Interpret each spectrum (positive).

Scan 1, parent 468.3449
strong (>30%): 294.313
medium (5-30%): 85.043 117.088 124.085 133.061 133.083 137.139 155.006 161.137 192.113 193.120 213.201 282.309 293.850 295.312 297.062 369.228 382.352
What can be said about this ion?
Best ion formula, uncertain: C23H51NO6P+. A better scan would help confirm this. Eluted at 402 s.

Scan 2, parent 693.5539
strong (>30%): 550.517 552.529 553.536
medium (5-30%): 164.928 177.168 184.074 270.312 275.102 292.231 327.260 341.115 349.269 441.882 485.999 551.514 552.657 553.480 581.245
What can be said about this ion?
Best ion formula, uncertain: C37H78N2O7P+. Eluted at 425 s.
Assigned peaks: 184.074 = C5H15NO4P+; 550.517 = C35H68NO3+ (loss of C2H10NO4P); 551.514 = C34H67N2O3+ (loss of C3H11O4P)

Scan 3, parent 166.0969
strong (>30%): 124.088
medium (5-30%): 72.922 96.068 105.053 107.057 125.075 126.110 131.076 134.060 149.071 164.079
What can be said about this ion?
Best ion formula, uncertain: C8H12N3O+. Eluted at 537 s.
Assigned peaks: 124.088 = C6H10N3+ (loss of C2H2O); 149.071 = C8H9N2O+ (loss of NH3)

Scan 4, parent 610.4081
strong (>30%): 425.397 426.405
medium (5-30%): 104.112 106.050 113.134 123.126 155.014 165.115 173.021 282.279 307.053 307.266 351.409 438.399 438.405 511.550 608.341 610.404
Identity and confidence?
Best ion formula, uncertain: C30H61NO9P+. Likely class: Glycerophospholipids. Eluted at 548 s.
Assigned peaks: 106.050 = C3H8NO3+; 165.115 = C10H15NO+•; 173.021 = C3H10O6P+; 282.279 = C18H36NO+; 425.397 = C27H53O3+ (loss of C3H8NO6P); 610.404 = C30H61NO9P+ (precursor)

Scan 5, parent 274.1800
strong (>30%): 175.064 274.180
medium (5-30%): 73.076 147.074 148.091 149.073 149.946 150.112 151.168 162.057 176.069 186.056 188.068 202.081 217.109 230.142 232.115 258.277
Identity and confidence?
Likely formula C17H23NO2 ([M+H]+, ion C17H24NO2+). Some main peaks are unassigned, so the spectrum may be mixed. Eluted at 641 s.

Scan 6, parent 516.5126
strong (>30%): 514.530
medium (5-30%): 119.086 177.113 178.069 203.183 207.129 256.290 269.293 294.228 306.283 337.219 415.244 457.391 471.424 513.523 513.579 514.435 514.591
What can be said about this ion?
Fragments with one fitting formula: 119.086 C9H11+. Eluted at 646 s.

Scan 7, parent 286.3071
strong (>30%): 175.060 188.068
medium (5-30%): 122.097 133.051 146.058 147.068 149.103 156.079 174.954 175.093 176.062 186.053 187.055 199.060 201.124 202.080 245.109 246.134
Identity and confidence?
No annotation. Eluted at 688 s.

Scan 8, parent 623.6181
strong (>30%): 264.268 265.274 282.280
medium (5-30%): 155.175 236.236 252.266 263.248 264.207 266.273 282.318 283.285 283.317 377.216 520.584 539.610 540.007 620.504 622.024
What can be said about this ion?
Tentatively the lipid Cer 40:1;O2 (C40H79NO3, [M+H]+). What was isolated is the M+1 isotope of that ion. Eluted at 764 s.

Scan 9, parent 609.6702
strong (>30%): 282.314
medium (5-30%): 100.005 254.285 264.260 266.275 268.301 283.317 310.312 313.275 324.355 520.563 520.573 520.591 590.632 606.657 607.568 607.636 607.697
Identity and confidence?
Unassigned. Eluted at 767 s.

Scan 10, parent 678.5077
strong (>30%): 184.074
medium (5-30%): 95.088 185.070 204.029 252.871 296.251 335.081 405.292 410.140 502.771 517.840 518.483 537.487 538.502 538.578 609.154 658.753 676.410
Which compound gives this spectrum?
Best ion formula, uncertain: C36H73NO8P+. Eluted at 798 s.

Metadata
Source given for the study: Pseudomonas aeruginosa group
Mass spectrometer: maXis
Study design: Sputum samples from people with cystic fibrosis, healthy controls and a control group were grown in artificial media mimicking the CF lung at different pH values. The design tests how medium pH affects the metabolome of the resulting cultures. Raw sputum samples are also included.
This injection: material: sputum culture in artificial CF medium; setting: pH 7.5; health: cystic fibrosis
Project: WinCF pH Experiments
Keywords: cystic fibrosis
Accession: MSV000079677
